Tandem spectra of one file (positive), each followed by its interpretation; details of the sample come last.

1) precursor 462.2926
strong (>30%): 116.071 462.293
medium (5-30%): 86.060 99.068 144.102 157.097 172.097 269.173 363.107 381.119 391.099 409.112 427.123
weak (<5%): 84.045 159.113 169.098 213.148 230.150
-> Fragments with one fitting formula: 172.097 C8H14NO3+, 169.098 C8H13N2O2+, 159.113 C7H15N2O2+, 157.097 C7H13N2O2+, 144.102 C7H14NO2+, 116.071 C5H10NO2+, 86.060 C4H8NO+. Formula candidates: C20H40N5O7+ 0.10. It comes off at 1.9 min.

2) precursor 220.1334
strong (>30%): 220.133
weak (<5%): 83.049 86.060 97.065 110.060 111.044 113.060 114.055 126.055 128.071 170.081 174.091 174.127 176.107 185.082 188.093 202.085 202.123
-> C13H18NO2+; most likely C13H17NO2 as [M+H]+. No structure assigned. It comes off at 1.9 min.
Assigned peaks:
83.049: C5H7O+
86.060: C4H8NO+
97.065: C6H9O+
110.060: C6H8NO+
111.044: C6H7O2+
113.060: C6H9O2+
114.055: C5H8NO2+
126.055: C6H8NO2+
128.071: C6H10NO2+
174.091: C11H12NO+
174.127: C12H16N+
176.107: C11H14NO+
202.123: C13H16NO+
220.133: C13H18NO2+ precursor

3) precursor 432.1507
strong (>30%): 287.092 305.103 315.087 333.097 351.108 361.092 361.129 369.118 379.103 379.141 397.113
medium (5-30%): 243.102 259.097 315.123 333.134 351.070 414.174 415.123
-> C18H26NO11+; most likely C18H22O11 as [M+NH4]+. No structure assigned. It comes off at 1.9 min.
Assigned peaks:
243.102: C15H15O3+
259.097: C15H15O4+
287.092: C16H15O5+
305.103: C16H17O6+
315.087: C17H15O6+
333.097: C17H17O7+
351.070: C16H15O9+
351.108: C17H19O8+
361.092: C18H17O8+
369.118: C17H21O9+
379.103: C18H19O9+
397.113: C18H21O10+
415.123: C18H23O11+

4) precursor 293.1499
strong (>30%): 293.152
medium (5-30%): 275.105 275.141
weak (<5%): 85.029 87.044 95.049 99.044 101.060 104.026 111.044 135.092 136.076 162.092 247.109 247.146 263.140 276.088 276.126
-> Mass differences fit CH2O to 263.140, C2H6O to 247.109. Fragments with one fitting formula: 136.076 C8H10NO+, 135.092 C8H11N2+, 111.044 C6H7O2+, 101.060 C5H9O2+, 99.044 C5H7O2+, 95.049 C6H7O+, 87.044 C4H7O2+, 85.029 C4H5O2+. Commonly read as 136.076 (tyrosine immonium), though other structures fit. It comes off at 2.3 min.

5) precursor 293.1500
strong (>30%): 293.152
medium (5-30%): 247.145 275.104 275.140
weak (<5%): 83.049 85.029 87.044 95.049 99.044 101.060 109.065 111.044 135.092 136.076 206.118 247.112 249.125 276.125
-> C15H21N2O4+; most likely C15H20N2O4 as [M+H]+. No structure assigned. It comes off at 1.9 min.
Ranked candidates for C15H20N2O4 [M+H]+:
Epiderstatin, CC1CC(C)C(O)=NC1=CC(=O)CC1CC(=O)N=C(O)C1: 0.26
CC1=C(N2CC(O)C3(CC4CCC(C3)N4)C2=O)COC1=O: 0.09
CC(=CC1CNC1)C1=C(C(=O)O)N2C(=O)C(C(C)O)C2C1: 0.07
other: 0.58
Assigned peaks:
83.049: C5H7O+
85.029: C4H5O2+
87.044: C4H7O2+
95.049: C6H7O+
99.044: C5H7O2+
101.060: C5H9O2+
109.065: C7H9O+
111.044: C6H7O2+
135.092: C8H11N2+
136.076: C8H10NO+
206.118: C12H16NO2+
247.145: C14H19N2O2+
275.140: C15H19N2O3+
293.152: C15H21N2O4+ precursor

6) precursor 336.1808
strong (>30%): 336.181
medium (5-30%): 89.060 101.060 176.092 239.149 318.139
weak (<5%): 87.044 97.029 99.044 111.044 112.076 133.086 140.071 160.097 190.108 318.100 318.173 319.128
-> Ion formula probably C18H26NO5+. This spectrum alone may not be enough to confirm it. It comes off at 1.9 min.
Assigned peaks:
87.044: C4H7O2+
97.029: C5H5O2+
99.044: C5H7O2+
101.060: C5H9O2+
111.044: C6H7O2+
160.097: C7H14NO3+
176.092: C7H14NO4+
190.108: C8H16NO4+
336.181: C18H26NO5+ precursor

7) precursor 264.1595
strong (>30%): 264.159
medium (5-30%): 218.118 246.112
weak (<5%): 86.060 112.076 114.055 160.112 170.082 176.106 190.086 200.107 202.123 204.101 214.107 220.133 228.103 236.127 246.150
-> Ion formula probably C15H22NO3+. This scan alone may not settle the call. It comes off at 1.9 min.

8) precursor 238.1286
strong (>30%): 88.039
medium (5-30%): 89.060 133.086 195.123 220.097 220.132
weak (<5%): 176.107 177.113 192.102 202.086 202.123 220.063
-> Likely 2-[2-[2-(2-hydroxyethoxy)ethoxy]ethoxy]ethyl carbamate, NC(=O)OCCOCCOCCOCCO (C9H19NO6, [M+H]+). Likely class: Carboxylic acids and derivatives. It comes off at 2.3 min.
Ranked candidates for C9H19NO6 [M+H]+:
2-[2-[2-(2-hydroxyethoxy)ethoxy]ethoxy]ethyl carbamate, NC(=O)OCCOCCOCCOCCO: 0.73
other: 0.27
Assigned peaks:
88.039: C3H6NO2+
89.060: C4H9O2+
133.086: C6H13O3+
195.123: C8H19O5+

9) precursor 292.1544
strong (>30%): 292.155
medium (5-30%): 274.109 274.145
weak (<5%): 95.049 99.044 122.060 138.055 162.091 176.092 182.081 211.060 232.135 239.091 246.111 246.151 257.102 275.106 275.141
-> Composition C16H22NO4+; not identified further. It comes off at 2.1 min.
Assigned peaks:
95.049: C6H7O+
99.044: C5H7O2+
122.060: C7H8NO+
138.055: C7H8NO2+
162.091: C10H12NO+
176.092: C7H14NO4+
182.081: C9H12NO3+
292.155: C16H22NO4+ precursor

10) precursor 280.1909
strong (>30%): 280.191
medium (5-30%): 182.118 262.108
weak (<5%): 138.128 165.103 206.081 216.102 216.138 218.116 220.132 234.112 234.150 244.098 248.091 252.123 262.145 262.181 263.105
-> Ion formula probably C16H26NO3+. This ion alone may not settle the call. It comes off at 2.2 min.

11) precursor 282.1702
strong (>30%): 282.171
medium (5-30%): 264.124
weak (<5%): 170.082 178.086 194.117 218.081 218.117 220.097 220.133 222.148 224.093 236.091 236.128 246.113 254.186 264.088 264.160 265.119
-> C15H24NO4+; most likely C15H23NO4 as [M+H]+. No structure assigned. It comes off at 2.0 min.
Assigned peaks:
170.082: C8H12NO3+
178.086: C10H12NO2+
194.117: C11H16NO2+
218.117: C13H16NO2+
220.097: C12H14NO3+
220.133: C13H18NO2+
222.148: C13H20NO2+
224.093: C11H14NO4+
236.128: C13H18NO3+
264.160: C15H22NO3+
282.171: C15H24NO4+ precursor

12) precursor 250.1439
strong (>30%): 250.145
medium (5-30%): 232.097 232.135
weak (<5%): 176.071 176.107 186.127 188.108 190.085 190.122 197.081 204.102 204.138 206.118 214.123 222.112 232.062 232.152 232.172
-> Composition C14H20NO3+; not identified further. It comes off at 2.1 min.

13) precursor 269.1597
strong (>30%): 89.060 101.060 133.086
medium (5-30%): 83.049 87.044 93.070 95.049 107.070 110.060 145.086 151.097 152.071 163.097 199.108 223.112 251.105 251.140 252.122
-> Fragments with one fitting formula: 163.097 C7H15O4+, 152.071 C8H10NO2+, 151.097 C6H15O4+, 133.086 C6H13O3+, 110.060 C6H8NO+, 107.070 C4H11O3+, 89.060 C4H9O2+. Commonly read as 133.086 (polyethylene glycol unit), 89.060 (polyethylene glycol unit), though other structures fit. Formula candidates: C11H25O7+ 0.35. It comes off at 2.2 min.

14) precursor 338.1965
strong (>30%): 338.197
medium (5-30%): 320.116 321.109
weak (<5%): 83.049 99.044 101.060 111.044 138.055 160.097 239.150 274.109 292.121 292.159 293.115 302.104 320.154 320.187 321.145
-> Mass differences fit H2O to 320.187. Fragments with one fitting formula: 160.097 C7H14NO3+, 138.055 C7H8NO2+, 111.044 C6H7O2+, 101.060 C5H9O2+, 99.044 C5H7O2+, 83.049 C5H7O+. It comes off at 2.0 min.

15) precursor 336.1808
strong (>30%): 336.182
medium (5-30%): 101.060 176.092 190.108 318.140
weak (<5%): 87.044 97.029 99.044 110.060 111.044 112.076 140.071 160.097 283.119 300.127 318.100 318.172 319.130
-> Ion formula probably C18H26NO5+. This spectrum alone may not be enough to confirm it. It comes off at 2.3 min.
Assigned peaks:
87.044: C4H7O2+
97.029: C5H5O2+
99.044: C5H7O2+
101.060: C5H9O2+
111.044: C6H7O2+
160.097: C7H14NO3+
176.092: C7H14NO4+
190.108: C8H16NO4+
336.182: C18H26NO5+ precursor

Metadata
Source given for the study: environmental samples
Instrument: Q Exactive
Study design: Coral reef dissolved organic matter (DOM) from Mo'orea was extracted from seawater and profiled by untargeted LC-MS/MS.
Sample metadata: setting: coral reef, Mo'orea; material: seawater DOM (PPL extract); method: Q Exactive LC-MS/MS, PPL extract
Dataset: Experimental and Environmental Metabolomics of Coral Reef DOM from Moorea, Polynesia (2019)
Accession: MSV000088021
